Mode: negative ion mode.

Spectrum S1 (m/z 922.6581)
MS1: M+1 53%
68.9961(3.6),112.9853(100.0) C2F3O2-,922.6614(2.9) C50H91F3NO10- precursor
ID: Probably HexCer 42:2;O2, C48H91NO8, as [M+CF3COO]-. Another ion of the same compound would help confirm this. Estimated probability 0.87. Eluted at 11.9 min. CE 20.

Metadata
Study organism: Mesocricetus auratus
MS platform: Agilent 6545 QTOF
Preparation in this study: Right brain hemisphere snap-frozen, lipids extracted at CEMBIO; reversed-phase UHPLC (Poroshell 120 EC-C18) with Agilent 6545 QTOF-MS, positive and negative ESI, iterative MS/MS.
Sample metadata: chromatography: Reversed phase; Agilent InfinityLab Poroshell 120 EC-C18 (100 x 3mm,2.7um); material: Brain
Data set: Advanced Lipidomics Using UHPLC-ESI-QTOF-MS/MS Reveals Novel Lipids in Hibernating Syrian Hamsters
